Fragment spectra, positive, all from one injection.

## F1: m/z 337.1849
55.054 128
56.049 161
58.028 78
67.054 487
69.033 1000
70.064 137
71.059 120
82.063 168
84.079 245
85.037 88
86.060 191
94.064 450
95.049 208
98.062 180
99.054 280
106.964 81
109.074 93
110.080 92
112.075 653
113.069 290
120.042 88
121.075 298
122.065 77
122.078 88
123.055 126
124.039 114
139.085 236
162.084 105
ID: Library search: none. Tentative formulas, best first: C16H25N4O4+ 0.12. Fragments with one fitting formula: 86.060 C4H8NO+, 84.079 C5H10N+, 71.059 C3H7N2+, 70.064 C4H8N+, 67.054 C5H7+, 58.028 C2H4NO+, 56.049 C3H6N+, 55.054 C4H7+. Commonly read as 84.079 (lysine or pipecolate immonium), though other structures fit. tR 66 s.

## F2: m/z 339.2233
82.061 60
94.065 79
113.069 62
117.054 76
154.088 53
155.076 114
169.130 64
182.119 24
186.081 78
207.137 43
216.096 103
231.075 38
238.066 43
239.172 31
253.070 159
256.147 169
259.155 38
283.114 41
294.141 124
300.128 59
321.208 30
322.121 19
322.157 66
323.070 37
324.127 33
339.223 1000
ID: The ion is C16H32N2NaO4+. This ion alone may not settle the call. tR 74 s.

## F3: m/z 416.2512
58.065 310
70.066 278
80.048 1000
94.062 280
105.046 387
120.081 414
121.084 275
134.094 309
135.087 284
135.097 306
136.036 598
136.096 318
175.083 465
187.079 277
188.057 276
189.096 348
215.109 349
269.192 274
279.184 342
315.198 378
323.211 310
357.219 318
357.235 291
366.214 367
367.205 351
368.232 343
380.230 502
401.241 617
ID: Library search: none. Formula: undetermined. Losses from the precursor: 2 H2O to 380.230. Fragments with one fitting formula: 136.096 C5H14NO3+, 120.081 C8H10N+, 70.066 C4H8N+, 58.065 C3H8N+. Commonly read as 120.081 (phenylalanine immonium), 70.066 (proline immonium), though other structures fit. tR 88 s.

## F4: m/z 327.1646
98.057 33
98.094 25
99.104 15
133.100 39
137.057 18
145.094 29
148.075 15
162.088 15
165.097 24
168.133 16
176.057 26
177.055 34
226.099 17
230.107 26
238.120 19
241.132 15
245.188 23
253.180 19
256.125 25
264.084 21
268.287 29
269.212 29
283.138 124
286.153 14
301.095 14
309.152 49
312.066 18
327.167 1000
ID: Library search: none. Tentative formulas, best first: C14H23N4O5+ 0.20. Losses from the precursor: H2O to 309.152. tR 93 s.

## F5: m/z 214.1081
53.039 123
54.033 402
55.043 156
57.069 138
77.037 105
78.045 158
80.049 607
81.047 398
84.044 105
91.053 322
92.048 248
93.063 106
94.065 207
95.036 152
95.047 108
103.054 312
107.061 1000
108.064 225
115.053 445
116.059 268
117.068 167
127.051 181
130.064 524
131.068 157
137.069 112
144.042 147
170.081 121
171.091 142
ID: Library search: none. Formula: undetermined. Fragments with one fitting formula: 94.065 C6H8N+, 57.069 C4H9+, 54.033 C3H4N+, 53.039 C4H5+. tR 106 s.

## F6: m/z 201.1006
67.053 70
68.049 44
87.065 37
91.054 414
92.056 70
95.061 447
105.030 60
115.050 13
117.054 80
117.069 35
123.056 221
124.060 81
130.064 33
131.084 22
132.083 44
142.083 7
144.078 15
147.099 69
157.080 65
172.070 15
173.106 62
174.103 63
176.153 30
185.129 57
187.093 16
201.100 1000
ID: Ion C12H13N2O+, likely [M+H]+ of C12H12N2O; structure open. Confidence 0.84. tR 111 s.
Peak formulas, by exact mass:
  67.053 C5H7+
  68.049 C4H6N+
  91.054 C7H7+
  95.061 C5H7N2+
  117.069 C9H9+ (loss of C3H4N2O)
  123.056 C6H7N2O+ (loss of C6H6)
  130.064 C9H8N+ (loss of C3H5NO)
  131.084 C10H11+ (loss of C2H2N2O)
  173.106 C11H13N2+ (loss of CO)
  201.100 C12H13N2O+ (precursor)

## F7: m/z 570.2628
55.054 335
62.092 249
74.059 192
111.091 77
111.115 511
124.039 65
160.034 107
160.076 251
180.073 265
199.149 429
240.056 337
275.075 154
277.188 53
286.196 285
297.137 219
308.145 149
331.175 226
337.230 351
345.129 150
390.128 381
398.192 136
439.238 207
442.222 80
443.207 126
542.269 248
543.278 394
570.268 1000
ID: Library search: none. Formula: undetermined. Losses from the precursor: CO to 542.269. Fragments with one fitting formula: 74.059 C3H8NO+, 55.054 C4H7+. tR 116 s.

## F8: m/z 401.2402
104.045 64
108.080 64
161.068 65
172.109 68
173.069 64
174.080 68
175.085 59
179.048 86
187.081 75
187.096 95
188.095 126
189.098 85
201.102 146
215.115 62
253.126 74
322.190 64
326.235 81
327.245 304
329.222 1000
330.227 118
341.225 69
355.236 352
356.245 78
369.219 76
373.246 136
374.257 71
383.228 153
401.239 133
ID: Tentative composition C23H33N2O4+. Confidence 0.53. tR 120 s.
Peak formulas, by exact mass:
  108.080 C7H10N+
  175.085 C10H11N2O+
  179.048 C13H7O+
  187.096 C9H15O4+
  201.102 C12H13N2O+
  215.115 C13H15N2O+
  327.245 C21H31N2O+ (loss of C2H2O3)
  329.222 C20H29N2O2+ (loss of C3H4O2)
  355.236 C22H31N2O2+ (loss of CH2O2)
  369.219 C22H29N2O3+ (loss of CH4O)
  373.246 C22H33N2O3+ (loss of CO)
  383.228 C23H31N2O3+ (loss of H2O)
  401.239 C23H33N2O4+ (precursor)

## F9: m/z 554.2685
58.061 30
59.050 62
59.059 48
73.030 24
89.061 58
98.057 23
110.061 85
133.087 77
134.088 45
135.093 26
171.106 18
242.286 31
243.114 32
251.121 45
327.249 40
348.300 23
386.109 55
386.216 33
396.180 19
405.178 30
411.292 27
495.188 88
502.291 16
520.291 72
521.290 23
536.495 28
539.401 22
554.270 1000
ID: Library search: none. Formula: undetermined. Fragments with one fitting formula: 89.061 C4H9O2+, 59.059 C2H7N2+, 59.050 C3H7O+. Commonly read as 89.061 (polyethylene glycol unit), though other structures fit. tR 130 s.

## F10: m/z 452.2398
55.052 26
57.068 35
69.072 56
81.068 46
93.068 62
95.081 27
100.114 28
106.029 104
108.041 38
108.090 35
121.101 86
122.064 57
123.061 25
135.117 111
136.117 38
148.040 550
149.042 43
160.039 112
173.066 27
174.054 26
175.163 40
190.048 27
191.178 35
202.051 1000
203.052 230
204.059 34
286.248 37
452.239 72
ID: [M+H]+ of C27H33NO5; best candidate, uncertain: GERI-BP001, CC(=O)OC1CCC2(C)C3Cc4c(cc(-c5cccnc5)oc4=O)OC3(C)CCC2C1(C)C. Confidence 0.61. tR 162 s.
Ranked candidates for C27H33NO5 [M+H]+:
  GERI-BP001, CC(=O)OC1CCC2(C)C3Cc4c(cc(-c5cccnc5)oc4=O)OC3(C)CCC2C1(C)C: 0.61
  COC(=O)C1CCC2(C)C3Cc4c(cc(-c5cccnc5)oc4=O)OC3(C)CCC2C1(C)C: 0.04
  other: 0.35
Peak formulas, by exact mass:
  81.068 C6H9+
  93.068 C7H9+
  106.029 C6H4NO+
  121.101 C9H13+
  135.117 C10H15+
  148.040 C8H6NO2+
  160.039 C9H6NO2+
  202.051 C11H8NO3+
  452.239 C27H34NO5+ (precursor)

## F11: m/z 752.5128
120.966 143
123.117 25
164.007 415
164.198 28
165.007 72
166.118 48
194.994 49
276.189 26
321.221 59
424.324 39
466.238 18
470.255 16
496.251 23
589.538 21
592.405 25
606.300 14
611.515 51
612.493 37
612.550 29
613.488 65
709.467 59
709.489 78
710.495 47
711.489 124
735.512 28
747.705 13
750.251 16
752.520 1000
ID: Tentative composition C40H76NNaO8P+. Confidence 0.58. tR 173 s.
Peak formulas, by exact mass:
  123.117 C9H15+
  164.007 C2H8NNaO4P+
  321.221 C23H29O+
  592.405 C32H60NNaO5P+
  752.520 C40H76NNaO8P+ (precursor)

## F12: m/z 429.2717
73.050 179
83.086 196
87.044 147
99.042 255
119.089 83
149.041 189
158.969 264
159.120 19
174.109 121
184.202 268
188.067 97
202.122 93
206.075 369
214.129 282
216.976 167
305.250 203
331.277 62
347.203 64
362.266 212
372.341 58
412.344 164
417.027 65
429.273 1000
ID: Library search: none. Formula: undetermined. Fragments with one fitting formula: 87.044 C4H7O2+, 83.086 C6H11+. tR 178 s.

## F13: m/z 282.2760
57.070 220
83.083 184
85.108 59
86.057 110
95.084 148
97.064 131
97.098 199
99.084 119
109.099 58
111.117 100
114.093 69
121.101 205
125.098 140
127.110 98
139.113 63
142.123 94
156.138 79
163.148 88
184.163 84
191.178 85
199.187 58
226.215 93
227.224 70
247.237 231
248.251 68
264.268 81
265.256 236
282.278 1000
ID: Tentative composition C18H36NO+. tR 179 s.

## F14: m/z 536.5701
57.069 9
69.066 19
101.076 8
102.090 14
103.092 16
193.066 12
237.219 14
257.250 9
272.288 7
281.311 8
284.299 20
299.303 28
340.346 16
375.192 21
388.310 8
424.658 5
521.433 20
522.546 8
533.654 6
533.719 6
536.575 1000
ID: Tentative composition C36H74NO+. This scan alone may not settle the call. tR 180 s.

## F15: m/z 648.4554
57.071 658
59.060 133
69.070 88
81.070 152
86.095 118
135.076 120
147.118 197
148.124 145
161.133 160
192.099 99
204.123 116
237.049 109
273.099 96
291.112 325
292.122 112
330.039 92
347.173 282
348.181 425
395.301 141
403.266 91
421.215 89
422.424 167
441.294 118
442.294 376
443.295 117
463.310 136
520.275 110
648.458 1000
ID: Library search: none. Formula: undetermined. Fragments with one fitting formula: 86.095 C5H12N+, 81.070 C6H9+, 69.070 C5H9+, 59.060 C2H7N2+, 57.071 C4H9+. Commonly read as 86.095 (leucine or isoleucine immonium), though other structures fit. tR 194 s.

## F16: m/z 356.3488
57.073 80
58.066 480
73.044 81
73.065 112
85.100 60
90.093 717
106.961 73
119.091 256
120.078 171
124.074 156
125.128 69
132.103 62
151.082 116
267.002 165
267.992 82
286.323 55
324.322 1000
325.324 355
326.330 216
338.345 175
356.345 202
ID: Tentative composition C22H46NO2+. Some main peaks are unassigned, so the spectrum may be mixed. tR 194 s.

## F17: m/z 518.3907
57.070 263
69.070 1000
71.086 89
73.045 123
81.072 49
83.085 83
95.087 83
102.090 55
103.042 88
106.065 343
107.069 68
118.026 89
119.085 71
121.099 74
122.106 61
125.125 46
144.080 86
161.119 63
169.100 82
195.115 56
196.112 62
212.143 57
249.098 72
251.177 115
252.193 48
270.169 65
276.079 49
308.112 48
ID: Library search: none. Formula: undetermined. Fragments with one fitting formula: 119.085 C9H11+, 106.065 C7H8N+, 95.087 C7H11+, 83.085 C6H11+, 71.086 C5H11+, 69.070 C5H9+, 57.070 C4H9+. tR 199 s.

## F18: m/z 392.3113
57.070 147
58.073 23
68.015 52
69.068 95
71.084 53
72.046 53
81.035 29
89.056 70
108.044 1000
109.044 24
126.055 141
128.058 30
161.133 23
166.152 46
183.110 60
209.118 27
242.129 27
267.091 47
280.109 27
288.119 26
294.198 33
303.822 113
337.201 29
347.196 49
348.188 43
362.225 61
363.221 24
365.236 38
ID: Tentative composition C24H42NO3+. Confidence 0.54. tR 202 s.
Peak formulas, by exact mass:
  57.070 C4H9+
  69.068 C5H9+
  71.084 C5H11+
  108.044 C6H6NO+
  126.055 C6H8NO2+

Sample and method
Species: Antarctic bacteria
Acquired on: Agilent QTOF
Preparation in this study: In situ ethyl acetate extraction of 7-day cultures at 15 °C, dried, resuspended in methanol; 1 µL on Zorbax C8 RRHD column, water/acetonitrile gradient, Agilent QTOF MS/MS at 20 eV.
Treatment: sodium nitroprusside (SNP)
Medium: R2YE
Dataset: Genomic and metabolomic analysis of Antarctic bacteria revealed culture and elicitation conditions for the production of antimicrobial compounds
Keywords: Metabolome, Antarctic, Bacteria
Accession: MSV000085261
